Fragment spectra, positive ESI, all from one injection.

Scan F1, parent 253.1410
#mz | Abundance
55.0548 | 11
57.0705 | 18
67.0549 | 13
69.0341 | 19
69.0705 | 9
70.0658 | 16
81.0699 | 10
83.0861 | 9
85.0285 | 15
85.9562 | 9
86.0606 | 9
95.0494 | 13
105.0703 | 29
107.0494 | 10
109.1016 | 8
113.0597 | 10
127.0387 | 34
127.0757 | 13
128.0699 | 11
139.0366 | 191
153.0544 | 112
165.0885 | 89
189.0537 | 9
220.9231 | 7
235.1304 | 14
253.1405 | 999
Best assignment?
Fragments with one fitting formula: 127.0757 C7H11O2+, 113.0597 C6H9O2+, 85.0285 C4H5O2+, 70.0658 C4H8N+, 69.0341 C4H5O+, 67.0549 C5H7+, 57.0705 C4H9+, 55.0548 C4H7+. It comes off at 2.0 min.

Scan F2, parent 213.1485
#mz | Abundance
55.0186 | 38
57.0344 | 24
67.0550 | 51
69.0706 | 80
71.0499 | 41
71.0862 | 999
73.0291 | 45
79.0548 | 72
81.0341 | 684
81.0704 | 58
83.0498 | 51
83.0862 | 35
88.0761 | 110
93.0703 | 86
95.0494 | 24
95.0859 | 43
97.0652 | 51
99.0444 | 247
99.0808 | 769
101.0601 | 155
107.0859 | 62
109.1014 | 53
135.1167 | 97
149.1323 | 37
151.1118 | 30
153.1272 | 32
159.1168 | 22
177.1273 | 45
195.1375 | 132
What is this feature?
Fragments with one fitting formula: 109.1014 C8H13+, 107.0859 C8H11+, 101.0601 C5H9O2+, 99.0808 C6H11O+, 99.0444 C5H7O2+, 97.0652 C6H9O+, 93.0703 C7H9+, 83.0498 C5H7O+, 81.0704 C6H9+, 81.0341 C5H5O+, 79.0548 C6H7+, 71.0862 C5H11+, 69.0706 C5H9+. It comes off at 2.0 min.

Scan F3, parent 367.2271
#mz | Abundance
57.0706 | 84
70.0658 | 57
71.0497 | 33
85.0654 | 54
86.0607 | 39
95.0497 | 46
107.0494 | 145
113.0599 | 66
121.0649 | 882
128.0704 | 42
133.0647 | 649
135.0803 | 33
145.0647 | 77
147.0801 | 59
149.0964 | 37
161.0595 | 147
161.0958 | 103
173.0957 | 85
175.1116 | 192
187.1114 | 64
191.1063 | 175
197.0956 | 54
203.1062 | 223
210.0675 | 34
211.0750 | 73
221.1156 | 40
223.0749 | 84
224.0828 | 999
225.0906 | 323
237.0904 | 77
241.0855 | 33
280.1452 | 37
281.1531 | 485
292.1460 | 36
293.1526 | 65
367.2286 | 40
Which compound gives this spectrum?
Fragments with one fitting formula: 121.0649 C8H9O+, 113.0599 C6H9O2+, 107.0494 C7H7O+, 85.0654 C5H9O+, 70.0658 C4H8N+. It comes off at 2.0 min.

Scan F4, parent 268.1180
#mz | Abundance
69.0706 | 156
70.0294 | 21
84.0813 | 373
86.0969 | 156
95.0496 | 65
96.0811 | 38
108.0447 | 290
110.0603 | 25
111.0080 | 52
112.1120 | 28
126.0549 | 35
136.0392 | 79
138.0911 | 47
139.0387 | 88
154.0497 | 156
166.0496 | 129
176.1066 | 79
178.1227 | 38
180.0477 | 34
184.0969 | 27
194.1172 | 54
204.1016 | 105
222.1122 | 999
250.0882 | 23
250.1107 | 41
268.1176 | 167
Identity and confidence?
Fragments with one fitting formula: 111.0080 C5H3O3+, 108.0447 C6H6NO+, 95.0496 C6H7O+, 86.0969 C5H12N+, 84.0813 C5H10N+, 69.0706 C5H9+. Often a marker: 86.0969 (leucine or isoleucine immonium), 84.0813 (lysine or pipecolate immonium); isomers are possible. It comes off at 2.0 min.

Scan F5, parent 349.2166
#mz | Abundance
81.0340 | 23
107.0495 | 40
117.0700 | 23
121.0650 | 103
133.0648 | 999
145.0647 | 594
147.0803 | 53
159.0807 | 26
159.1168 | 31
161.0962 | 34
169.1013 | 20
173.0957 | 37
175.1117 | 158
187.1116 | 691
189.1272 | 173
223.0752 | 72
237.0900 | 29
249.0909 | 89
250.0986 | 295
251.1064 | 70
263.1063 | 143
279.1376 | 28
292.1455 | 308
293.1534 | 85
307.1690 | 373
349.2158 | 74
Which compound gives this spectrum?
Fragments with one fitting formula: 133.0648 C9H9O+, 121.0650 C8H9O+. It comes off at 2.0 min.

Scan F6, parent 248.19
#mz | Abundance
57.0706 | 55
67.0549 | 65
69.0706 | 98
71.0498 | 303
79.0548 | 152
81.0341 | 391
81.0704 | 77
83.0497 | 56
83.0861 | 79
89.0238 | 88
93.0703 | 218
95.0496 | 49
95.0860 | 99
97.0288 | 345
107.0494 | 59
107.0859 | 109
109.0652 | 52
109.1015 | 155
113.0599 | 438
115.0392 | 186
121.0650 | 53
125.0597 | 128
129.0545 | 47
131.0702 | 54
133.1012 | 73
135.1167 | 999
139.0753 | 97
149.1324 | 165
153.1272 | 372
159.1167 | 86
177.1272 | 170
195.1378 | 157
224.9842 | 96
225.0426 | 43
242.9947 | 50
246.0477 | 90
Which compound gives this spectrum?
Fragments with one fitting formula: 83.0861 C6H11+, 69.0706 C5H9+. It comes off at 2.0 min.

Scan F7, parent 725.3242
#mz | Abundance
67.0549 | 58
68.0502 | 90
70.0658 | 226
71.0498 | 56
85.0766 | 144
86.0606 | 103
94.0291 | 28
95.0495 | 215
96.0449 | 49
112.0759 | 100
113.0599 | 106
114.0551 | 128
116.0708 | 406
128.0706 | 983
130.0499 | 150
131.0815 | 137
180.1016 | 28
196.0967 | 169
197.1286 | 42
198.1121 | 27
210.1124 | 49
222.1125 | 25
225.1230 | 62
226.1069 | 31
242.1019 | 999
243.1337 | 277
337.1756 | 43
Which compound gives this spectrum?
Fragments with one fitting formula: 130.0499 C5H8NO3+, 128.0706 C6H10NO2+, 116.0708 C5H10NO2+, 114.0551 C5H8NO2+, 113.0599 C6H9O2+, 112.0759 C6H10NO+, 95.0495 C6H7O+, 86.0606 C4H8NO+, 85.0766 C4H9N2+, 71.0498 C4H7O+, 70.0658 C4H8N+, 68.0502 C4H6N+, 67.0549 C5H7+. Often a marker: 70.0658 (proline immonium); isomers are possible. It comes off at 2.0 min.

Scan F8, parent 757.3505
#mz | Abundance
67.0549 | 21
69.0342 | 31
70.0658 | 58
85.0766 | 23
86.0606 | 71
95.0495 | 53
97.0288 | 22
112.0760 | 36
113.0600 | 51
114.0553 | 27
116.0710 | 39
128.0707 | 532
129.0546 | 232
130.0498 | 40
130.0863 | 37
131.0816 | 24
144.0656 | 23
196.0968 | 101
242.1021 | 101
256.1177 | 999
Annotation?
Fragments with one fitting formula: 129.0546 C6H9O3+, 128.0707 C6H10NO2+, 113.0600 C6H9O2+, 95.0495 C6H7O+, 86.0606 C4H8NO+, 70.0658 C4H8N+. It comes off at 2.1 min.

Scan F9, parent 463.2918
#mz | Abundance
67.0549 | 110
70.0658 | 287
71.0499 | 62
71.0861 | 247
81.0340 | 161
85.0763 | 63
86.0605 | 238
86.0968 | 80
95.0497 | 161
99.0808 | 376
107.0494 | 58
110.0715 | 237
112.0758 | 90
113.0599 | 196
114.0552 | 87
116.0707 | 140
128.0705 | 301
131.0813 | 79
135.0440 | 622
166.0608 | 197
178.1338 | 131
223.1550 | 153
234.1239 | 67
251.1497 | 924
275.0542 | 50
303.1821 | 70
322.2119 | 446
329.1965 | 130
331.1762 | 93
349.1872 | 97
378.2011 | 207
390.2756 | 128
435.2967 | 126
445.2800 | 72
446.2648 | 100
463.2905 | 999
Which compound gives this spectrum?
Fragments with one fitting formula: 116.0707 C5H10NO2+, 114.0552 C5H8NO2+, 113.0599 C6H9O2+, 112.0758 C6H10NO+, 110.0715 C5H8N3+, 107.0494 C7H7O+, 99.0808 C6H11O+, 95.0497 C6H7O+, 86.0968 C5H12N+, 86.0605 C4H8NO+, 85.0763 C4H9N2+, 81.0340 C5H5O+, 71.0861 C5H11+, 71.0499 C4H7O+, 70.0658 C4H8N+, 67.0549 C5H7+. Often a marker: 110.0715 (histidine immonium), 70.0658 (proline immonium); isomers are possible. It comes off at 2.1 min.

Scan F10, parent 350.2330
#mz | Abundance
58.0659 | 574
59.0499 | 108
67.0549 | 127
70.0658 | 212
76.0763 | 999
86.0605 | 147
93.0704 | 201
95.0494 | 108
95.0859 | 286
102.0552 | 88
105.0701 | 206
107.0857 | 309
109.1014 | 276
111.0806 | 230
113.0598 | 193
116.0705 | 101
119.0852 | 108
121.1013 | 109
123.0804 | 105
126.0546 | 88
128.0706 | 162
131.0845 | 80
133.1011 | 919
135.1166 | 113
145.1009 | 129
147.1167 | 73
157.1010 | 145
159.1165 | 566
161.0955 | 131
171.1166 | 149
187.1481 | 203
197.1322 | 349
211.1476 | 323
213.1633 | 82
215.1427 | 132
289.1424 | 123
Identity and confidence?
Fragments with one fitting formula: 128.0706 C6H10NO2+, 123.0804 C8H11O+, 121.1013 C9H13+, 113.0598 C6H9O2+, 111.0806 C7H11O+, 109.1014 C8H13+, 107.0857 C8H11+, 105.0701 C8H9+, 102.0552 C4H8NO2+, 95.0859 C7H11+, 95.0494 C6H7O+, 93.0704 C7H9+, 86.0605 C4H8NO+, 76.0763 C3H10NO+, 70.0658 C4H8N+, 67.0549 C5H7+. Often a marker: 70.0658 (proline immonium); isomers are possible. It comes off at 2.1 min.

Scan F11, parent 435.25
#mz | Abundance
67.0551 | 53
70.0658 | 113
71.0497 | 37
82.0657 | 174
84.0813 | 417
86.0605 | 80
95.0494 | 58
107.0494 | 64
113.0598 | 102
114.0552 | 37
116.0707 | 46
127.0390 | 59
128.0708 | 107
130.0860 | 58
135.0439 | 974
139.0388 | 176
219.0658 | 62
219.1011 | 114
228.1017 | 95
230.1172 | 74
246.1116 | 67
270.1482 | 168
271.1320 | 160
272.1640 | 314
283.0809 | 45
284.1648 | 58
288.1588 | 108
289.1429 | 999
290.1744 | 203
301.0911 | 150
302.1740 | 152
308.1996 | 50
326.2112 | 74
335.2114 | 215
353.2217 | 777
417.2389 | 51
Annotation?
Fragments with one fitting formula: 128.0708 C6H10NO2+, 127.0390 C6H7O3+, 113.0598 C6H9O2+, 107.0494 C7H7O+, 95.0494 C6H7O+, 86.0605 C4H8NO+, 84.0813 C5H10N+, 82.0657 C5H8N+, 70.0658 C4H8N+. Often a marker: 84.0813 (lysine or pipecolate immonium); isomers are possible. It comes off at 2.1 min.

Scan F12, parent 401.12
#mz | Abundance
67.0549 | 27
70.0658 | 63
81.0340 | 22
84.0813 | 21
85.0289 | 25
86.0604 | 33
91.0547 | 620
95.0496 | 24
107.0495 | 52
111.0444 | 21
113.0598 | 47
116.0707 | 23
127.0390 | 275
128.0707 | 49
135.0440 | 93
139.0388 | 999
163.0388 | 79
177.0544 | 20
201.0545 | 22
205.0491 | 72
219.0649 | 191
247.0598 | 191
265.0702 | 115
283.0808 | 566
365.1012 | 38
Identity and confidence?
Fragments with one fitting formula: 127.0390 C6H7O3+, 107.0495 C7H7O+, 91.0547 C7H7+, 70.0658 C4H8N+. Often a marker: 91.0547 (benzyl or tropylium); isomers are possible. It comes off at 2.1 min.

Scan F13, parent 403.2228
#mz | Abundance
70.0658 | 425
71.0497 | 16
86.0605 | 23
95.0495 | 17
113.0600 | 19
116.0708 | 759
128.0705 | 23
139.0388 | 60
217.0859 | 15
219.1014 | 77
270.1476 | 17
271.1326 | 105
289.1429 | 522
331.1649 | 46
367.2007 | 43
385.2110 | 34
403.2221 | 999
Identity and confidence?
Fragments with one fitting formula: 116.0708 C5H10NO2+, 70.0658 C4H8N+. Often a marker: 70.0658 (proline immonium); isomers are possible. It comes off at 2.1 min.

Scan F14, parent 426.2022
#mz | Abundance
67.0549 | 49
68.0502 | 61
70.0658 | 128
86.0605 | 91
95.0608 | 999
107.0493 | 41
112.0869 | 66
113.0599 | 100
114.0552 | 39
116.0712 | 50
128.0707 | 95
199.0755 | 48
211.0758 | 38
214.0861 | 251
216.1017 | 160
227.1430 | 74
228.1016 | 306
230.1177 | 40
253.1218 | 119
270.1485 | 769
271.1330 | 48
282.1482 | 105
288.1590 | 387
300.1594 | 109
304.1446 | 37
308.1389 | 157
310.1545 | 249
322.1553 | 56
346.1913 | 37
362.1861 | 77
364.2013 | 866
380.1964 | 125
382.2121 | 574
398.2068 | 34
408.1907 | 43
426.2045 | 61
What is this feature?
Fragments with one fitting formula: 128.0707 C6H10NO2+, 116.0712 C5H10NO2+, 113.0599 C6H9O2+, 112.0869 C5H10N3+, 95.0608 C5H7N2+, 86.0605 C4H8NO+, 70.0658 C4H8N+, 68.0502 C4H6N+. It comes off at 2.1 min.

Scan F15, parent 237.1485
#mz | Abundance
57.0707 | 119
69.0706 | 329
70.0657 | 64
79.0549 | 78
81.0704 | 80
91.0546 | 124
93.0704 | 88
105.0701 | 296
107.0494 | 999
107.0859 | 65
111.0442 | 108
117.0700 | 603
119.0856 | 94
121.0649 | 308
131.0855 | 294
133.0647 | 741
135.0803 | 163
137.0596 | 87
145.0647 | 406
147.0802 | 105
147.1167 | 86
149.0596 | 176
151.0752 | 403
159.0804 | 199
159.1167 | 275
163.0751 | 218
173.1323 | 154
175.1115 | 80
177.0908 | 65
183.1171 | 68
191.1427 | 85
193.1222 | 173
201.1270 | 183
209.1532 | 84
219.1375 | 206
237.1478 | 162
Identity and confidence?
Fragments with one fitting formula: 121.0649 C8H9O+, 119.0856 C9H11+, 117.0700 C9H9+, 111.0442 C6H7O2+, 107.0859 C8H11+, 107.0494 C7H7O+, 105.0701 C8H9+, 93.0704 C7H9+, 91.0546 C7H7+, 81.0704 C6H9+, 79.0549 C6H7+, 70.0657 C4H8N+, 69.0706 C5H9+. It comes off at 2.1 min.

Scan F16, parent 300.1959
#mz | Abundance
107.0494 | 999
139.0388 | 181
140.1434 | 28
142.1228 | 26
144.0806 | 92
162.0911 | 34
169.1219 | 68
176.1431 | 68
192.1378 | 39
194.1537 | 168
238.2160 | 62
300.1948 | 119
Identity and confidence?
Fragments with one fitting formula: 107.0494 C7H7O+. It comes off at 2.1 min.

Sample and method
Organism or sample type: Penicillium sp.
Mass spectrometer: Q-Exactive Plus
Preparation in this study: Q-Exactive Plus, data-dependent MS2, positive mode.
Study design: Penicillium sp. was grown on potato dextrose broth that had been depleted by solid-phase extraction, over successive generations. The design probes how depleted medium affects metabolite production.
Sample: method: Q-Exactive Plus, ddMS2, positive mode; medium: potato dextrose broth, SPE-depleted
Study: Penicillium sp SPE DepletedMedia
Tags: Penicillium
